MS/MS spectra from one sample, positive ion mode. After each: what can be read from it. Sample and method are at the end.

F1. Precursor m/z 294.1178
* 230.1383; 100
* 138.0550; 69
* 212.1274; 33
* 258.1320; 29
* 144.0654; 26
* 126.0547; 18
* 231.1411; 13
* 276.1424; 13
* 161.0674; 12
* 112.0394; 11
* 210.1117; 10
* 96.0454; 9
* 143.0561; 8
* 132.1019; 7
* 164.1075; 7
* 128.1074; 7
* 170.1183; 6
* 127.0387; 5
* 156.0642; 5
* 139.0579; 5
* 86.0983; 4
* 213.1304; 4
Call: The ion is C11H20NO8+. tR 22 s.

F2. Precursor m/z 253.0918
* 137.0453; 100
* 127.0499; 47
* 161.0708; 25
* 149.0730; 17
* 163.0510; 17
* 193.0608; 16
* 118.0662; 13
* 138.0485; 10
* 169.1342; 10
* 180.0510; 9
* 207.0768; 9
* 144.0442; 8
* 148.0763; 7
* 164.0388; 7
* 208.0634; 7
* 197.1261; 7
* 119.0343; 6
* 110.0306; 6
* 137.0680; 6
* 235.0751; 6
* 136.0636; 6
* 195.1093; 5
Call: Best ion formula, uncertain: C10H13N4O4+. This scan alone may not settle the call. tR 24 s.
Assigned peaks: m/z 118.0662 C8H8N+ (loss of C2H5N3O4) | m/z 127.0499 C5H7N2O2+ (loss of C5H6N2O2) | m/z 137.0453 C5H5N4O+ (loss of C5H8O3) | m/z 144.0442 C9H6NO+ (loss of CH7N3O3) | m/z 148.0763 C9H10NO+ (loss of CH3N3O3) | m/z 161.0708 C9H9N2O+ (loss of CH4N2O3) | m/z 163.0510 C8H7N2O2+ (loss of C2H6N2O2) | m/z 193.0608 C9H9N2O3+ (loss of CH4N2O)
Chance of each structure for C10H12N4O4 [M+H]+: Deoxyinosine, O=c1[nH]cnc2c1ncn2C1CC(O)C(CO)O1: 0.15 | O=c1[nH]cnc2c1ncn2C1OC(CO)CC1O: 0.05 | not listed: 0.80

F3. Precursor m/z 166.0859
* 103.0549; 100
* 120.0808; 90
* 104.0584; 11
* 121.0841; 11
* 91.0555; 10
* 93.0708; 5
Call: Tentatively Phenylalanine, NC(Cc1ccccc1)C(=O)O (C9H11NO2, [M+H]+). tR 26 s.
Assigned peaks: m/z 91.0555 C7H7+ (loss of C2H5NO2) | m/z 93.0708 C7H9+ (loss of C2H3NO2) | m/z 103.0549 C8H7+ (loss of CH5NO2) | m/z 120.0808 C8H10N+ (loss of CH2O2)
Chance of each structure for C9H11NO2 [M+H]+: Phenylalanine, NC(Cc1ccccc1)C(=O)O: 0.67 | not listed: 0.33

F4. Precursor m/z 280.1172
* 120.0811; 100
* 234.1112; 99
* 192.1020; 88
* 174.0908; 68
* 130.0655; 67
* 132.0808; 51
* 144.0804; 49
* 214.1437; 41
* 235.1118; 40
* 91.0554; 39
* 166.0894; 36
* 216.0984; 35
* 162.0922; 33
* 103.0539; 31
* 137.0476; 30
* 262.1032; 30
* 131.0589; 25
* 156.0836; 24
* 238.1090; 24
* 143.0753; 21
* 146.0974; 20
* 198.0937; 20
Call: Ion C14H18NO5+, likely [M+H]+ of C14H17NO5; structure open. Likely class: Carboxylic acids and derivatives. tR 30 s.
Assigned peaks: m/z 91.0554 C7H7+ (loss of C7H11NO5) | m/z 103.0539 C8H7+ (loss of C6H11NO5) | m/z 120.0811 C8H10N+ (loss of C6H8O5) | m/z 130.0655 C9H8N+ (loss of C5H10O5) | m/z 132.0808 C9H10N+ (loss of C5H8O5) | m/z 144.0804 C10H10N+ (loss of C4H8O5) | m/z 146.0974 C10H12N+ (loss of C4H6O5) | m/z 162.0922 C10H12NO+ (loss of C4H6O4) | m/z 174.0908 C11H12NO+ (loss of C3H6O4) | m/z 192.1020 C11H14NO2+ (loss of C3H4O3) | m/z 198.0937 C13H12NO+ (loss of CH6O4) | m/z 234.1112 C13H16NO3+ (loss of CH2O2) | m/z 238.1090 C12H16NO4+ (loss of C2H2O)

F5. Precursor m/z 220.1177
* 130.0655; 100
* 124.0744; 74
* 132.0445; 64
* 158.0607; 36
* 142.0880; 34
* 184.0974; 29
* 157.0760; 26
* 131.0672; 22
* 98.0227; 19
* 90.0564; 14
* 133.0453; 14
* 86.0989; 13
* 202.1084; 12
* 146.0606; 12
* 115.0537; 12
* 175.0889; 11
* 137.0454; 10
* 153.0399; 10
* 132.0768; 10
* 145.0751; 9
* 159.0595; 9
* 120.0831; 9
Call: Likely pantothenic acid, CC(C)(CO)C(O)C(=O)NCCC(=O)O (C9H17NO5, [M+H]+). tR 32 s.
Assigned peaks: m/z 90.0564 C3H8NO2+ (loss of C6H10O3) | m/z 98.0227 C4H4NO2+ (loss of C5H14O3) | m/z 130.0655 C9H8N+ (loss of H10O5) | m/z 132.0445 C8H6NO+ (loss of CH12O4) | m/z 137.0454 C4H9O5+ (loss of C5H9N) | m/z 142.0880 C7H12NO2+ (loss of C2H6O3) | m/z 184.0974 C9H14NO3+ (loss of 2 H2O) | m/z 202.1084 C9H16NO4+ (loss of H2O)
Chance of each structure for C9H17NO5 [M+H]+: pantothenic acid, CC(C)(CO)C(O)C(=O)NCCC(=O)O: 0.77 | 3-[(3,5-dihydroxy-3-methylpentanoyl)amino]propanoic acid, CC(O)(CCO)CC(=O)NCCC(=O)O: 0.03 | not listed: 0.20

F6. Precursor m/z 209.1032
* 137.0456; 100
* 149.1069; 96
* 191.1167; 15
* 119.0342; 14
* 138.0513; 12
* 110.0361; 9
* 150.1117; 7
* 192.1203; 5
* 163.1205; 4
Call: Ion C9H13N4O2+, likely [M+H]+ of C9H12N4O2; structure open. tR 33 s.

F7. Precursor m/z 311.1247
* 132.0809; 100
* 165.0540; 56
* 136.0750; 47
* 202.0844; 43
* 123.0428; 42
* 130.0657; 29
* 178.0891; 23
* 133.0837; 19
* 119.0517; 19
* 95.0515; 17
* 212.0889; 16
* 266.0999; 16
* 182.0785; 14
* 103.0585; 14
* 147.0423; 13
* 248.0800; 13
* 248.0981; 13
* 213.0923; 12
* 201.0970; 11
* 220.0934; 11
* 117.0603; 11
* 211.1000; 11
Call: Likely Glutamyltyrosine, NC(CCC(=O)NC(Cc1ccc(O)cc1)C(=O)O)C(=O)O or a close isomer (C14H18N2O6, [M+H]+). tR 33 s.
Assigned peaks: m/z 130.0657 C9H8N+ (loss of C5H11NO6) | m/z 132.0809 C9H10N+ (loss of C5H9NO6) | m/z 136.0750 C8H10NO+ (loss of C6H9NO5) | m/z 165.0540 C9H9O3+ (loss of C5H10N2O3)
Chance of each structure for C14H18N2O6 [M+H]+: Glutamyltyrosine, NC(CCC(=O)NC(Cc1ccc(O)cc1)C(=O)O)C(=O)O: 0.47 | alpha-Glutamyl-Tyrosine, NC(CCC(=O)O)C(=O)NC(Cc1ccc(O)cc1)C(=O)O: 0.07 | not listed: 0.46

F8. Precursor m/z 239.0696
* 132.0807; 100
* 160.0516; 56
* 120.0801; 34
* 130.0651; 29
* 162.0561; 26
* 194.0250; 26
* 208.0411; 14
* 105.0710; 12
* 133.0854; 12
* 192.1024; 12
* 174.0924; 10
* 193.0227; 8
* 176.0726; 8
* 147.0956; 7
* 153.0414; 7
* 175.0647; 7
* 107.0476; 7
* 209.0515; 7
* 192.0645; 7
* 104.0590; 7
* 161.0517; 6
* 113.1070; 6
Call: By mass alone: 113.1070 C6H13N2+, 105.0710 C8H9+. Tentative formulas, best first: C10H12ClN4O+, score 0.48. tR 37 s.

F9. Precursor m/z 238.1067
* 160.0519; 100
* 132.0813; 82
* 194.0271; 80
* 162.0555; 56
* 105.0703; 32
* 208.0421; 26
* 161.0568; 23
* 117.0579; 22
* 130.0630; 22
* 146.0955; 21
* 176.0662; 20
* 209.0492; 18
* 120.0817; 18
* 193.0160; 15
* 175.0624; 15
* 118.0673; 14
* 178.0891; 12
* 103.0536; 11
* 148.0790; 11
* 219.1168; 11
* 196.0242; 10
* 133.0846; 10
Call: Best ion formula, uncertain: C12H16NO4+. This scan alone may not settle the call. tR 38 s.
Assigned peaks: m/z 103.0536 C8H7+ (loss of C4H9NO4) | m/z 105.0703 C8H9+ (loss of C4H7NO4) | m/z 120.0817 C8H10N+ (loss of C4H6O4) | m/z 132.0813 C9H10N+ (loss of C3H6O4) | m/z 146.0955 C10H12N+ (loss of C2H4O4) | m/z 162.0555 C9H8NO2+ (loss of C3H8O2)

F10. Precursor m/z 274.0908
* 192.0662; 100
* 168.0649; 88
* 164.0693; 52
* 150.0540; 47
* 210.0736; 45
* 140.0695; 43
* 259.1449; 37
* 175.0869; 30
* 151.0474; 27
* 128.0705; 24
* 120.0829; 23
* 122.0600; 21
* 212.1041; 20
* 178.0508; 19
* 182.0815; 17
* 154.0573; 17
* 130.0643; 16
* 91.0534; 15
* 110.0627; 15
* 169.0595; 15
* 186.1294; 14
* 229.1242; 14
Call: Best ion formula, uncertain: C11H16NO7+. This scan alone may not settle the call. tR 38 s.
Assigned peaks: m/z 91.0534 C7H7+ (loss of C4H9NO7) | m/z 122.0600 C7H8NO+ (loss of C4H8O6) | m/z 128.0705 C6H10NO2+ (loss of C5H6O5) | m/z 130.0643 C9H8N+ (loss of C2H8O7) | m/z 140.0695 C7H10NO2+ (loss of C4H6O5) | m/z 150.0540 C8H8NO2+ (loss of C3H8O5) | m/z 168.0649 C8H10NO3+ (loss of C3H6O4) | m/z 178.0508 C9H8NO3+ (loss of C2H8O4) | m/z 182.0815 C9H12NO3+ (loss of C2H4O4) | m/z 192.0662 C10H10NO3+ (loss of CH6O4)

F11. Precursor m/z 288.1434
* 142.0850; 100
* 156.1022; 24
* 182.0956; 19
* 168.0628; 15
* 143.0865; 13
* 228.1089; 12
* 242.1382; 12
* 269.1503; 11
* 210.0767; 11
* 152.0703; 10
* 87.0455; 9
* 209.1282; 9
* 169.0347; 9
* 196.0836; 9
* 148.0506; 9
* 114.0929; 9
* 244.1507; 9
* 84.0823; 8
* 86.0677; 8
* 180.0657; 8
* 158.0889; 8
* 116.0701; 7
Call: Best ion formula, uncertain: C13H22NO6+. This scan alone may not settle the call. tR 38 s.

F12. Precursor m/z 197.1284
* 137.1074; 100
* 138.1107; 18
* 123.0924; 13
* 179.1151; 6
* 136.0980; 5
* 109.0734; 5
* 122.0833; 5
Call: Best ion formula, uncertain: C10H17N2O2+. This scan alone may not settle the call. tR 40 s.
Assigned peaks: m/z 123.0924 C7H11N2+ (loss of C3H6O2) | m/z 137.1074 C8H13N2+ (loss of C2H4O2)

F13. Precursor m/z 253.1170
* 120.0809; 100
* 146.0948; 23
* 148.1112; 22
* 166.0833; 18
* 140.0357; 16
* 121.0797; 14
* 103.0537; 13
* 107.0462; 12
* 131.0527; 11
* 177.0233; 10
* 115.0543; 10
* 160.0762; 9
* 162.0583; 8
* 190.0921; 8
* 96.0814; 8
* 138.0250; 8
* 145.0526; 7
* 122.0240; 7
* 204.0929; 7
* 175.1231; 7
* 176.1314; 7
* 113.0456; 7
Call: Ion C12H17N2O4+, likely [M+H]+ of C12H16N2O4; structure open. This scan alone may not settle the call. tR 43 s.
Assigned peaks: m/z 96.0814 C6H10N+ (loss of C6H7NO4) | m/z 103.0537 C8H7+ (loss of C4H10N2O4) | m/z 107.0462 C2H7N2O3+ (loss of C10H10O) | m/z 115.0543 C9H7+ (loss of C3H10N2O4) | m/z 120.0809 C8H10N+ (loss of C4H7NO4) | m/z 122.0240 C6H4NO2+ (loss of C6H13NO2) | m/z 140.0357 C6H6NO3+ (loss of C6H11NO) | m/z 148.1112 C10H14N+ (loss of C2H3NO4) | m/z 160.0762 C10H10NO+ (loss of C2H7NO3) | m/z 175.1231 C11H15N2+ (loss of CH2O4)

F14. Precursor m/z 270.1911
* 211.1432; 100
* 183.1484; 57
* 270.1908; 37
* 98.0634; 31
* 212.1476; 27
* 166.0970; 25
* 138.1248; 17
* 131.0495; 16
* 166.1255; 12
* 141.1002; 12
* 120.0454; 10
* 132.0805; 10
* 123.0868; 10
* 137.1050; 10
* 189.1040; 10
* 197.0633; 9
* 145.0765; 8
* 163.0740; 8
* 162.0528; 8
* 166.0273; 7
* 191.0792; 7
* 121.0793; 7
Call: Best ion formula, uncertain: C12H24N5O2+. This scan alone may not settle the call. tR 43 s.
Assigned peaks: m/z 120.0454 C7H6NO+ (loss of C5H18N4O) | m/z 131.0495 C9H7O+ (loss of C3H17N5O) | m/z 132.0805 C9H10N+ (loss of C3H14N4O2) | m/z 145.0765 C9H9N2+ (loss of C3H15N3O2) | m/z 166.0970 C8H12N3O+ (loss of C4H12N2O) | m/z 270.1908 C12H24N5O2+ (precursor)
Chance of each structure for C12H23N5O2 [M+H]+: cyclo(L-Leu-Arg), CC(C)CC1NC(=O)C(CCCNC(=N)N)NC1=O: 0.25 | CCC(C)C1NC(=O)C(CCCNC(=N)N)NC1=O (in silico): 0.03 | not listed: 0.72

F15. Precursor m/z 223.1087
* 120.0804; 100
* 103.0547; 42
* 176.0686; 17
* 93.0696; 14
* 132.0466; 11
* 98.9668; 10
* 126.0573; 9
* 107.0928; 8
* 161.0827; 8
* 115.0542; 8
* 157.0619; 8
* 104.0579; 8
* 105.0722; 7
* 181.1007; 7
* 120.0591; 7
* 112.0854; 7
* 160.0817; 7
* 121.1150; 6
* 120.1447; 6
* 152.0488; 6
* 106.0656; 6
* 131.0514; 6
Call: Best ion formula, uncertain: C11H15N2O3+. tR 46 s.
Assigned peaks: m/z 93.0696 C7H9+ (loss of C4H6N2O3) | m/z 103.0547 C8H7+ (loss of C3H8N2O3) | m/z 106.0656 C7H8N+ (loss of C4H7NO3) | m/z 115.0542 C9H7+ (loss of C2H8N2O3) | m/z 120.0804 C8H10N+ (loss of C3H5NO3) | m/z 152.0488 C11H6N+ (loss of H9NO3) | m/z 157.0619 C6H9N2O3+ (loss of C5H6)

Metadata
Sample origin: Mus musculus
Acquired on: impact
Method: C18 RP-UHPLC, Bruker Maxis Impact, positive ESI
Extract: methanol-water (1:1)
Health: healthy
Material: caecum tissue
Data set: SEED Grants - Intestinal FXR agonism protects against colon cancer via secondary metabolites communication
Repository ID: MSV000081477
